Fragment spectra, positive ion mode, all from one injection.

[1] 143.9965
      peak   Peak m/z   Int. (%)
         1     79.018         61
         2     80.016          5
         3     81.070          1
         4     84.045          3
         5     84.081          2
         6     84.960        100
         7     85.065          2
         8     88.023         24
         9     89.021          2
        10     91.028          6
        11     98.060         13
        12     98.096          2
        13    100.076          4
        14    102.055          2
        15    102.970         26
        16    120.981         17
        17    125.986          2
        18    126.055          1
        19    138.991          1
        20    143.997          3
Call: Probably not a sample metabolite as such: calcium adduct ion, CaC3H6NO3+. RT 194 s.

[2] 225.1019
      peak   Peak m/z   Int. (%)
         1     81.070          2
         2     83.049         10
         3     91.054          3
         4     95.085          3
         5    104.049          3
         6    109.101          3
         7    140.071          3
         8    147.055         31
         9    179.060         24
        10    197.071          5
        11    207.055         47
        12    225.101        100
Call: Ion formula probably C14H13N2O+. RT 199 s.
Annotated peaks: 81.070: C6H9+ (C8H4N2O lost) | 83.049: C5H7O+ (C9H6N2 lost) | 91.054: C7H7+ (C7H6N2O lost) | 104.049: C7H6N+ (C7H7NO lost) | 147.055: C8H7N2O+ (C6H6 lost) | 179.060: C12H7N2+ (C2H6O lost) | 197.071: C12H9N2O+ (C2H4 lost) | 225.101: precursor

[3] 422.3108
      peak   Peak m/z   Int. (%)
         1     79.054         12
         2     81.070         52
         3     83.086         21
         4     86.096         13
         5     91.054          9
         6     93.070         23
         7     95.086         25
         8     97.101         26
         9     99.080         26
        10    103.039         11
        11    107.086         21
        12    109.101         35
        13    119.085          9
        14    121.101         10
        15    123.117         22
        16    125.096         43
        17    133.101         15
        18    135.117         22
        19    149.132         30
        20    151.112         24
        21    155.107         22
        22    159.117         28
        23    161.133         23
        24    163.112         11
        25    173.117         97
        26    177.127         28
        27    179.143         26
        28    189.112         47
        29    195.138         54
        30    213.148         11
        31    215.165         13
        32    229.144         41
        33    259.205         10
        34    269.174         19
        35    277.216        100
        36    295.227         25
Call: Probably MG 18:1;O3, C21H40O7, as [M+NH4]+. RT 203 s.
Annotated peaks: 79.054: C6H7+ | 81.070: C6H9+ | 83.086: C6H11+ | 91.054: C7H7+ | 93.070: C7H9+ | 95.086: C7H11+ | 97.101: C7H13+ | 99.080: C6H11O+ | 103.039: C4H7O3+ | 107.086: C8H11+ | 109.101: C8H13+ | 119.085: C9H11+ | 121.101: C9H13+ | 123.117: C9H15+ | 125.096: C8H13O+ | 133.101: C10H13+ | 135.117: C10H15+ | 149.132: C11H17+ | 151.112: C10H15O+ | 155.107: C9H15O2+ | 159.117: C12H15+ | 161.133: C12H17+ | 163.112: C11H15O+ | 173.117: C9H17O3+ | 177.127: C12H17O+ | 179.143: C12H19O+ | 189.112: C9H17O4+ | 195.138: C12H19O2+ | 213.148: C12H21O3+ | 215.165: C12H23O3+ | 229.144: C12H21O4+ (C9H23NO3 lost) | 259.205: C18H27O+ (C3H17NO6 lost) | 277.216: C18H29O2+ (C3H15NO5 lost) | 295.227: C18H31O3+ (C3H13NO4 lost)

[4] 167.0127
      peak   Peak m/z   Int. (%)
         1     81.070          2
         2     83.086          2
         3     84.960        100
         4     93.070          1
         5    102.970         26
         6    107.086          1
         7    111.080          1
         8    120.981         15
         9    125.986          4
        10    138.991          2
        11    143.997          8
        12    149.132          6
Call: Reads as inorganic or metal-containing ion. RT 208 s.

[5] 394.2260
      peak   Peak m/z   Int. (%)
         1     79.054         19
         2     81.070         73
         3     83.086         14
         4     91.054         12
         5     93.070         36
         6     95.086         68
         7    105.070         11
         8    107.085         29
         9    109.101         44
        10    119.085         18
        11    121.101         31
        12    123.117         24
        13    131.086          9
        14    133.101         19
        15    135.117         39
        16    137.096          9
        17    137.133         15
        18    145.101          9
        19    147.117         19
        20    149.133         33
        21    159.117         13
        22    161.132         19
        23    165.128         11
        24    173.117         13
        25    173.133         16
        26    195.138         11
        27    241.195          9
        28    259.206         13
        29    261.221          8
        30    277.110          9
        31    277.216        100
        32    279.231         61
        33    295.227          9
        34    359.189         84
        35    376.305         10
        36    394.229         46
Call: C18H36NO6S+; most likely C18H32O6S as [M+NH4]+. No structure assigned. RT 213 s.
Annotated peaks: 79.054: C6H7+ | 81.070: C6H9+ | 83.086: C6H11+ | 91.054: C7H7+ | 93.070: C7H9+ | 95.086: C7H11+ | 105.070: C8H9+ | 107.085: C8H11+ | 109.101: C8H13+ | 119.085: C9H11+ | 121.101: C9H13+ | 123.117: C9H15+ | 131.086: C10H11+ | 133.101: C10H13+ | 135.117: C10H15+ | 137.096: C9H13O+ | 137.133: C10H17+ | 145.101: C11H13+ | 147.117: C11H15+ | 149.133: C11H17+ | 159.117: C12H15+ | 161.132: C12H17+ | 165.128: C11H17O+ | 173.117: C9H17O3+ | 173.133: C13H17+ | 195.138: C12H19O2+ (C6H17NO4S lost) | 277.110: C12H21O5S+ (C6H15NO lost) | 295.227: C18H31O3+ (H5NO3S lost) | 359.189: C18H31O5S+ (H2O + NH3 lost) | 394.229: precursor

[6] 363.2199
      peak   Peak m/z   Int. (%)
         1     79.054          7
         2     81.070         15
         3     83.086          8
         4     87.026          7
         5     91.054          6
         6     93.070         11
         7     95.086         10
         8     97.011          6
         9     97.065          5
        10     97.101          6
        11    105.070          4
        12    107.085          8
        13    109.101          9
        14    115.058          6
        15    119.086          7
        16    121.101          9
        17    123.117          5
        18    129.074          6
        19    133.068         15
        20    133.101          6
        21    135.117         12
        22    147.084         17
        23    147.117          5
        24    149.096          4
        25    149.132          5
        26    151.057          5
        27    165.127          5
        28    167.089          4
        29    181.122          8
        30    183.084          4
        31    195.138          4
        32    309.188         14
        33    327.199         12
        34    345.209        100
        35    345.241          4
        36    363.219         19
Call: Ion formula probably C17H32NO7+. What was isolated is the M+1 isotope of that ion. RT 216 s.

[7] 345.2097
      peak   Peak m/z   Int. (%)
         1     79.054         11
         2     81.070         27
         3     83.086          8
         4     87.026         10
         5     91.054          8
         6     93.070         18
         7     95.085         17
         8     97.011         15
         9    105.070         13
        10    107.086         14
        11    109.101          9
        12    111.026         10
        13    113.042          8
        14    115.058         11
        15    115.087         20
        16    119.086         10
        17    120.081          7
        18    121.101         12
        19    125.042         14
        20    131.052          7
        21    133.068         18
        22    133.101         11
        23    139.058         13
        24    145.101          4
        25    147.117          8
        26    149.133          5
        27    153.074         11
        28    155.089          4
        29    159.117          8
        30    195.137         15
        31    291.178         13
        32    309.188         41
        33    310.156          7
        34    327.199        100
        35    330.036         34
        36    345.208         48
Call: Precursor loses H2O to 327.199, 3 H2O to 291.178. By mass alone: 159.117 C12H15+, 149.133 C11H17+, 147.117 C11H15+, 133.101 C10H13+, 121.101 C9H13+, 120.081 C8H10N+, 119.086 C9H11+, 115.087 C5H11N2O+, 109.101 C8H13+, 107.086 C8H11+, 105.070 C8H9+, 95.085 C7H11+, 93.070 C7H9+, 91.054 C7H7+, 83.086 C6H11+, 81.070 C6H9+, 79.054 C6H7+. RT 216 s.

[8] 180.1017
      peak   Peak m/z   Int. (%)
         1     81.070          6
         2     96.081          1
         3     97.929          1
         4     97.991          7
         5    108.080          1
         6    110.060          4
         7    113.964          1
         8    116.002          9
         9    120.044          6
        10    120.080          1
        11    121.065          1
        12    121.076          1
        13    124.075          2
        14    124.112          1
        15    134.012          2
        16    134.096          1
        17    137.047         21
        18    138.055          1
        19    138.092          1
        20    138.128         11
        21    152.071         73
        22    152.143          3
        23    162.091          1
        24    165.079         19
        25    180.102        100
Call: Tentatively ethyl 4-(methylamino)benzoate, CCOC(=O)c1ccc(NC)cc1 (C10H13NO2, [M+H]+). Class: Benzene and substituted derivatives. RT 220 s.
Annotated peaks: 81.070: C6H9+ (C4H5NO2 lost) | 110.060: C6H8NO+ (C4H6O lost) | 120.044: C7H6NO+ (C3H8O lost) | 137.047: C7H7NO2+• | 152.071: C8H10NO2+ (C2H4 lost) | 165.079: C9H11NO2+• | 180.102: precursor
Candidates for C10H13NO2 [M+H]+, with the chance of each: ethyl 4-(methylamino)benzoate, CCOC(=O)c1ccc(NC)cc1, p=0.52 | something else, p=0.48

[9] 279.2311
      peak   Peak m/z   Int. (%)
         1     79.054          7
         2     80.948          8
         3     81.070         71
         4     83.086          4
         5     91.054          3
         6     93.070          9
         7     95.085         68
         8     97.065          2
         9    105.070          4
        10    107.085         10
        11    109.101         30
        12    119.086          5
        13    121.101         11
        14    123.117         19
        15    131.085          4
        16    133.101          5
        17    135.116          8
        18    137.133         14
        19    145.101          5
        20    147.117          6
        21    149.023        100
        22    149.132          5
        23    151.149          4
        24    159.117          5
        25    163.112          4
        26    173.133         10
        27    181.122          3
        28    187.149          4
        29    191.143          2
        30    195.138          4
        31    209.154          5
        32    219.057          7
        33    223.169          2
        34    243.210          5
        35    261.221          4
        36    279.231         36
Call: The ion is C18H31O2+. RT 222 s.
Annotated peaks: 79.054: C6H7+ | 81.070: C6H9+ (C12H22O2 lost) | 83.086: C6H11+ (C12H20O2 lost) | 93.070: C7H9+ (C11H22O2 lost) | 95.085: C7H11+ (C11H20O2 lost) | 107.085: C8H11+ (C10H20O2 lost) | 109.101: C8H13+ (C10H18O2 lost) | 119.086: C9H11+ (C9H20O2 lost) | 121.101: C9H13+ (C9H18O2 lost) | 123.117: C9H15+ (C9H16O2 lost) | 133.101: C10H13+ (C8H18O2 lost) | 135.116: C10H15+ (C8H16O2 lost) | 137.133: C10H17+ (C8H14O2 lost) | 145.101: C11H13+ (C7H18O2 lost) | 147.117: C11H15+ (C7H16O2 lost) | 149.132: C11H17+ (C7H14O2 lost) | 151.149: C11H19+ (C7H12O2 lost) | 163.112: C11H15O+ (C7H16O lost) | 209.154: C13H21O2+ (C5H10 lost) | 243.210: C18H27+ (2 H2O lost) | 261.221: C18H29O+ (H2O lost) | 279.231: precursor

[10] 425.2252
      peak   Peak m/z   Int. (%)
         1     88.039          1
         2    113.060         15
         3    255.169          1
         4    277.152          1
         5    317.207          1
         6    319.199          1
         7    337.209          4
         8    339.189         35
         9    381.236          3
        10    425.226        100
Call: C19H34N2NaO7+; most likely C19H34N2O7 as [M+Na]+. No structure assigned. RT 225 s.
Annotated peaks: 113.060: C6H9O2+ | 337.209: C16H30N2NaO4+ (C3H4O3 lost) | 339.189: C15H28N2NaO5+ (C4H6O2 lost) | 381.236: C18H34N2NaO5+ (CO2 lost) | 425.226: precursor
Candidates for C19H34N2O7 [M+Na]+, with the chance of each: C=C(C)C(=O)OCCOC(=O)NCC(C)(C)CC(C)CCNC(=O)OCCO, p=0.11 | C=C(C)C(=O)OCCOC(=O)NCCC(C)CC(C)(C)CNC(=O)OCCO, p=0.09 | C=C(C)C(=O)OCCOC(=O)NCC(C)CC(C)(C)CCNC(=O)OCCO (in silico), p=0.07 | C=C(C)C(=O)OCCOC(=O)NCCC(C)(C)CC(C)CNC(=O)OCCO (in silico), p=0.06 | something else, p=0.67

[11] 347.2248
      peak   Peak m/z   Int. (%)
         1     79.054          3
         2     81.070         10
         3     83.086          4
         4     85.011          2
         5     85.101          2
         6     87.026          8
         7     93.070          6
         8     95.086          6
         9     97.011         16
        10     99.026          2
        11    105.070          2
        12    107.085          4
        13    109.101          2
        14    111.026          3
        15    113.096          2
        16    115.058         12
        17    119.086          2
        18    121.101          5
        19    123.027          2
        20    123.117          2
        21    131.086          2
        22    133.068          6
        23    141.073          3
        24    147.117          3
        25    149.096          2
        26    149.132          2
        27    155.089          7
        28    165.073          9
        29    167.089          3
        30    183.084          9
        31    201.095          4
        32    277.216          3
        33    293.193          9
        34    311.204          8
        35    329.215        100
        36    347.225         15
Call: Ion formula probably C18H35O4S+. RT 230 s.
Annotated peaks: 81.070: C6H9+ | 87.026: C4H7S+ | 93.070: C7H9+ | 95.086: C7H11+ | 97.011: C5H5S+ | 107.085: C8H11+ | 115.058: C6H11S+ | 121.101: C9H13+ | 133.068: C6H13OS+ | 155.089: C9H15S+ (C9H20O4 lost) | 165.073: C10H13S+ (C8H22O4 lost) | 183.084: C10H15OS+ (C8H20O3 lost) | 293.193: C18H29OS+ (3 H2O lost) | 311.204: C18H31O2S+ (2 H2O lost) | 329.215: C18H33O3S+ (H2O lost) | 347.225: precursor

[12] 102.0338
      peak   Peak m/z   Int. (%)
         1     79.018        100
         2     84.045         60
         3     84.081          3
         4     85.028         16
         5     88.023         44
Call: Ion formula probably C7H4N+. Another ion of the same compound would help confirm this. Much of the strong signal is not assigned to this ion. RT 231 s.

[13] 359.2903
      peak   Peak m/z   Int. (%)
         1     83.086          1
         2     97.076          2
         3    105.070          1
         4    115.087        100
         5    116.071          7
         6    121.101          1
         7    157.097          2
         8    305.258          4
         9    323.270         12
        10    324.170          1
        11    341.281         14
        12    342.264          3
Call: Likely 3-hydroxytetradecanoyl ornithine, CCCCCCCCCCCC(O)CC(=O)NC(CCCN)C(=O)O or a close isomer (C19H38N2O4, [M+H]+). RT 233 s.
Annotated peaks: 115.087: C5H11N2O+ | 116.071: C5H10NO2+ | 323.270: C19H35N2O2+ (2 H2O lost) | 341.281: C19H37N2O3+ (H2O lost)
Candidates for C19H38N2O4 [M+H]+, with the chance of each: 3-hydroxytetradecanoyl ornithine, CCCCCCCCCCCC(O)CC(=O)NC(CCCN)C(=O)O, p=0.72 | something else, p=0.28

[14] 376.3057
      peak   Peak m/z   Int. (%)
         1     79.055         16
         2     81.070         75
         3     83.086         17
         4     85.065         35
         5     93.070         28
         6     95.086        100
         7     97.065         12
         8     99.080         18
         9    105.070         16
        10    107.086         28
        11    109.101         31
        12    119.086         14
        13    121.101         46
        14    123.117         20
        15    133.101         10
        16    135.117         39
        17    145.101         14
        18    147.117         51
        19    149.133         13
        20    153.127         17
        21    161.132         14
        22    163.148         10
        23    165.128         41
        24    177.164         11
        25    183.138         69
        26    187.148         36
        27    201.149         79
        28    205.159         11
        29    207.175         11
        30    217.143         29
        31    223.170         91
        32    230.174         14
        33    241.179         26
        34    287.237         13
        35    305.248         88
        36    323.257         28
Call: C20H42NO5+; most likely C20H38O5 as [M+NH4]+. No structure assigned. RT 238 s.
Annotated peaks: 79.055: C6H7+ | 81.070: C6H9+ | 83.086: C6H11+ | 85.065: C5H9O+ | 93.070: C7H9+ | 95.086: C7H11+ | 97.065: C6H9O+ | 99.080: C6H11O+ | 105.070: C8H9+ | 107.086: C8H11+ | 109.101: C8H13+ | 119.086: C9H11+ | 121.101: C9H13+ | 123.117: C9H15+ | 133.101: C10H13+ | 135.117: C10H15+ | 145.101: C11H13+ | 147.117: C11H15+ | 149.133: C11H17+ | 153.127: C10H17O+ | 161.132: C12H17+ | 163.148: C12H19+ | 165.128: C11H17O+ | 177.164: C13H21+ (C7H21NO5 lost) | 183.138: C11H19O2+ (C9H23NO3 lost) | 187.148: C14H19+ (C6H23NO5 lost) | 201.149: C11H21O3+ (C9H21NO2 lost) | 205.159: C14H21O+ (C6H21NO4 lost) | 217.143: C11H21O4+ (C9H21NO lost) | 287.237: C20H31O+ (H11NO4 lost) | 305.248: C20H33O2+ (H9NO3 lost) | 323.257: C20H35O3+ (2 H2O + NH3 lost)

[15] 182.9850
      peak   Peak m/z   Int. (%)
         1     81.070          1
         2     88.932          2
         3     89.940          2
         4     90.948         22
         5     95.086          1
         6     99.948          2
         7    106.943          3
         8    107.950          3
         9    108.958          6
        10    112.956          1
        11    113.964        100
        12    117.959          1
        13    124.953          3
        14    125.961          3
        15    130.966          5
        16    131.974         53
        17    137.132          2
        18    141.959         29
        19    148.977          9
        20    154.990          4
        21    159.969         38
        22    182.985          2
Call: Reads as inorganic or metal-containing ion. RT 238 s.

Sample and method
Source: Homo sapiens
Instrument: Q Exactive
Sample: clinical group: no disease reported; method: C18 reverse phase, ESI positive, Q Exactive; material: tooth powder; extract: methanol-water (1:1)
Project: phase2 1000 teeth
